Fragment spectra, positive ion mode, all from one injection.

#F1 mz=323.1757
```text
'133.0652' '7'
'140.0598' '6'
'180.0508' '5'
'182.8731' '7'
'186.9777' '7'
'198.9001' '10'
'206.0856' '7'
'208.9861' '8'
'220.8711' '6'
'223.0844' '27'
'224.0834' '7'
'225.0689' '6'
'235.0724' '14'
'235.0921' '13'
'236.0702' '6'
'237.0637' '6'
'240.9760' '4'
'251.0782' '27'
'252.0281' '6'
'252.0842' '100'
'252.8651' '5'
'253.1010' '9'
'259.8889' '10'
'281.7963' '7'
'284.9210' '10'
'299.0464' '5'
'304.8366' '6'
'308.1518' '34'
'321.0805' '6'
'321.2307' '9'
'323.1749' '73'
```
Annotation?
Assigned ions: 237.0637 C14H9N2O2+, 236.0702 C15H10NO2+, 223.0844 C14H11N2O+, 133.0652 C9H9O+. Tentative composition C20H23N2O2+. Much of the strong signal is not assigned to this ion. RT 9.9 min.

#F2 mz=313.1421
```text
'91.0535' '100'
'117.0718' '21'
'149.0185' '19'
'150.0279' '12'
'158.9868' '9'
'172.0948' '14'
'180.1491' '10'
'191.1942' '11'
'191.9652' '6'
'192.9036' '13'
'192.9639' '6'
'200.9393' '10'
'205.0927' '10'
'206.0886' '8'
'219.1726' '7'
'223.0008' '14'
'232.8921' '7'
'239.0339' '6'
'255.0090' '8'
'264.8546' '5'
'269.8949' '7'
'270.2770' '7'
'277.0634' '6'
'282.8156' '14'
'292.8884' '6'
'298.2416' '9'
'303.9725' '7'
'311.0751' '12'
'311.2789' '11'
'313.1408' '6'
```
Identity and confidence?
[M+H]+ of C19H20O4; a weak lead is Benzyl butyl phthalate, CCCCOC(=O)c1ccccc1C(=O)OCc1ccccc1 or something close to it. Much of the strong signal is not assigned to this ion. RT 8.9 min.

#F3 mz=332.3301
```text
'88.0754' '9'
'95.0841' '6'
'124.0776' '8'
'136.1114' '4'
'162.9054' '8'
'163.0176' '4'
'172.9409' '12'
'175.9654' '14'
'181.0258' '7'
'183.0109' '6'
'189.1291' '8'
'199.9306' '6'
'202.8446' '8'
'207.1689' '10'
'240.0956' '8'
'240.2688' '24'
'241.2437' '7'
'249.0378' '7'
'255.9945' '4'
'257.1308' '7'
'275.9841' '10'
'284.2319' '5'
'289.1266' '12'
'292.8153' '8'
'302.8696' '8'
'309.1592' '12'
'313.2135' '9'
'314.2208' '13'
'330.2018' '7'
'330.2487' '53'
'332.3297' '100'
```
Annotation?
Main product ions: 240.2688 C16H34N+, 136.1114 C9H14N+, 95.0841 C7H11+. Tentative composition C23H42N+. RT 9.1 min.

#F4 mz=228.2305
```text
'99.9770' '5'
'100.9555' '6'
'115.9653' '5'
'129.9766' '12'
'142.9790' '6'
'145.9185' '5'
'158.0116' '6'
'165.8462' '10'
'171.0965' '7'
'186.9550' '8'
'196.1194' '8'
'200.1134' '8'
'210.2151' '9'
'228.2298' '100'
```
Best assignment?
Tentative composition C14H30NO+. May be an in-source fragment. RT 10.4 min.

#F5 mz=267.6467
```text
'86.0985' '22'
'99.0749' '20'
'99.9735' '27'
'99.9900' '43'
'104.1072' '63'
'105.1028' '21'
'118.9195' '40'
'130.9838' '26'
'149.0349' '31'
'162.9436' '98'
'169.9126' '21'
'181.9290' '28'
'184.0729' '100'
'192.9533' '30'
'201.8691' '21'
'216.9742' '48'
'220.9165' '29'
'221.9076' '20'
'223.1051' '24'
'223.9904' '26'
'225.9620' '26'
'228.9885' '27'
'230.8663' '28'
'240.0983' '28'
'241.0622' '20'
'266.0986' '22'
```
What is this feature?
Formula: undetermined. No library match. RT 8.4 min.

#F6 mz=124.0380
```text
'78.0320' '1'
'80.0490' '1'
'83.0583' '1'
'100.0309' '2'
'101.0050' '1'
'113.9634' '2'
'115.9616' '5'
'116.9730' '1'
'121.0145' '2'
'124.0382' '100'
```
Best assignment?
Mass differences fit CO2 to 80.0490, CH2O2 to 78.0320. Tentative composition C6H6NO2+. RT 10.1 min.

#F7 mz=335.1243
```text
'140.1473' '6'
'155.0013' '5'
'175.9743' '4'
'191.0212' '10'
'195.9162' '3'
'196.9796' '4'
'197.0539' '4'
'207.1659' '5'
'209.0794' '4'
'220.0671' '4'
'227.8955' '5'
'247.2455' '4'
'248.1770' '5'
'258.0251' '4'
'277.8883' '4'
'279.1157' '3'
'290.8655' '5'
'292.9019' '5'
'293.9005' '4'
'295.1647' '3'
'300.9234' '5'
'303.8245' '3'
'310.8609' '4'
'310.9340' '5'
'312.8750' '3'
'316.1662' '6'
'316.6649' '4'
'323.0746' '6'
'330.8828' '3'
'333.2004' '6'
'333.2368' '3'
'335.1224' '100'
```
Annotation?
Tentative composition C19H20NaO4+. This ion alone may not settle the call. RT 8.9 min.

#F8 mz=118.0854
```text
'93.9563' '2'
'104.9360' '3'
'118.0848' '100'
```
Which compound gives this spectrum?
Tentative composition C5H12NO2+. A better scan would help confirm this. RT 9.7 min.

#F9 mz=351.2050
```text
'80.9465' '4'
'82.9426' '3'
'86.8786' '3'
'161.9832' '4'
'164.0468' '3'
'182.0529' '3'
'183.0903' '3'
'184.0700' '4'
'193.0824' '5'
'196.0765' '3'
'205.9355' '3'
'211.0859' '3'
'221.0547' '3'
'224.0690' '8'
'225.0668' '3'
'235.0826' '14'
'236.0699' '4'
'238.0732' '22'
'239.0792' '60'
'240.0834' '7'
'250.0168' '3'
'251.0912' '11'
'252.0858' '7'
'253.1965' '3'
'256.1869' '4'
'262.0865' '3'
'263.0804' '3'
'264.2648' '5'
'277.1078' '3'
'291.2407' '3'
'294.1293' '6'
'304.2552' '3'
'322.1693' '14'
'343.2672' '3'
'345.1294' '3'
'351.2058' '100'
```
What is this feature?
Likely formula C22H26N2O2 ([M+H]+, ion C22H27N2O2+). A better scan would help confirm this. (p = 0.73). RT 10.2 min.

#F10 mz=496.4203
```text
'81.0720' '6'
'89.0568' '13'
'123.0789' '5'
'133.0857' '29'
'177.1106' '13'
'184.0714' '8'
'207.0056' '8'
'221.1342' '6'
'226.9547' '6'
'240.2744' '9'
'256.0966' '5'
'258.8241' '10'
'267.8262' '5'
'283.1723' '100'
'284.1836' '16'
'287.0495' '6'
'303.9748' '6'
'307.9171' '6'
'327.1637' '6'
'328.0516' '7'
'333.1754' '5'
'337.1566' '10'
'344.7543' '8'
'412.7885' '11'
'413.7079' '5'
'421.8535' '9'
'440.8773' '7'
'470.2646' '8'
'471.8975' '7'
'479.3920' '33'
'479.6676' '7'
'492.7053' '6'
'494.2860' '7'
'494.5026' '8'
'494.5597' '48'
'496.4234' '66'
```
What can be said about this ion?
Mass differences fit NH3 to 479.3920. Main product ions: 479.3920 C26H55O7+, 283.1723 C12H27O7+, 123.0789 C8H11O+. Likely formula C26H54O7 ([M+NH4]+, ion C26H58NO7+). (p = 0.75). RT 10.3 min.
Candidates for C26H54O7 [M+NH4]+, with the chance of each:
  3,6,9,12,15,18-Hexaoxadotriacontan-1-ol, CCCCCCCCCCCCCCOCCOCCOCCOCCOCCOCCO, p=38%
  CCCCCCCOCCOCCOCCOCCOCCOCCOCCCCCCC, p=6%
  CCCCCCCCOCCOCCOCCOCCOCCOCCOCCCCCC, p=3%
  not listed, p=53%

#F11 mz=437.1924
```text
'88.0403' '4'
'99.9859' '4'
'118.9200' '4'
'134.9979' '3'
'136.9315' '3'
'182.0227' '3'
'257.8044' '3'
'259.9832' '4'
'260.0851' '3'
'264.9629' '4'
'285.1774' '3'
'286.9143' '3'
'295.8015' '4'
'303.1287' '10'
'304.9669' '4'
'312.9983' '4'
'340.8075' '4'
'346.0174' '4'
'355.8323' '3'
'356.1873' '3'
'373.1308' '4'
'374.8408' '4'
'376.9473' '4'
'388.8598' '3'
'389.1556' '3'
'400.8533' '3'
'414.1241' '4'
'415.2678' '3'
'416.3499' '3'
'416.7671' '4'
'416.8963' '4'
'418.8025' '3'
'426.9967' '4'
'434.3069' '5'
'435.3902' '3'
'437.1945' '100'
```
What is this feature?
Tentative composition C24H30NaO6+. This ion alone may not settle the call. RT 8.1 min.

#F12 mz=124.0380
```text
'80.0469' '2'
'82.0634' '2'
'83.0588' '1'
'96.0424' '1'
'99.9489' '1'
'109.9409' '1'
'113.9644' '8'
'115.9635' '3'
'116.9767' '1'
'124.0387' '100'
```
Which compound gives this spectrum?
Mass differences fit CO to 96.0424, CO2 to 80.0469. Formula: undetermined. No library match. RT 9.0 min.

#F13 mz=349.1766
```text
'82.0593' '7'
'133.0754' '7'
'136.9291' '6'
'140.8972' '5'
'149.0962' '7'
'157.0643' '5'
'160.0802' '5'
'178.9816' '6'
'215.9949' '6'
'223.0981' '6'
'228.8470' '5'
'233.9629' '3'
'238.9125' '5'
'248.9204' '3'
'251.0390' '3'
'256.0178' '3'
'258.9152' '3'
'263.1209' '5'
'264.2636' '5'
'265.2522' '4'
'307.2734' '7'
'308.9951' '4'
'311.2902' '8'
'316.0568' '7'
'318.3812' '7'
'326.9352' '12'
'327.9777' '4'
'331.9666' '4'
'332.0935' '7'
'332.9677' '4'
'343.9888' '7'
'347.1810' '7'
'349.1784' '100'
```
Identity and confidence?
Formula: undetermined. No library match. RT 9.0 min.

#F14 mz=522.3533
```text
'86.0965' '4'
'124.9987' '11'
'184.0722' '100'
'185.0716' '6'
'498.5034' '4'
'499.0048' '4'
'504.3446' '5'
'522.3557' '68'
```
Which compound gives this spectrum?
Ion formula C26H53NO7P+; adduct and structure open. Likely class: Glycerophospholipids. A better scan would help confirm this. (p = 0.98). RT 8.5 min.

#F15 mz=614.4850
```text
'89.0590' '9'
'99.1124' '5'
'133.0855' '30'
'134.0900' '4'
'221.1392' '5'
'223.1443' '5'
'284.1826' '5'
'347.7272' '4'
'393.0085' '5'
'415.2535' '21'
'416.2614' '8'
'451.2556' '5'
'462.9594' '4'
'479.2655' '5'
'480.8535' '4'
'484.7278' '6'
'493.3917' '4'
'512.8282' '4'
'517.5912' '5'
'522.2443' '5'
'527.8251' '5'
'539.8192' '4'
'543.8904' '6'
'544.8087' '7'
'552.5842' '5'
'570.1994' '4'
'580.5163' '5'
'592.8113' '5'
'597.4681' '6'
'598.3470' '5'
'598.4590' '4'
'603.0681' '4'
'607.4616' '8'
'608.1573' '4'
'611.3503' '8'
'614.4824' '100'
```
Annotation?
Tentative composition C31H68NO10+. RT 9.8 min.

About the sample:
Source: Mus musculus
MS platform: Bruker impact HD (Q-TOF)
Study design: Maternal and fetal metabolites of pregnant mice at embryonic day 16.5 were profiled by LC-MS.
Time: embryonic day 16.5
Project: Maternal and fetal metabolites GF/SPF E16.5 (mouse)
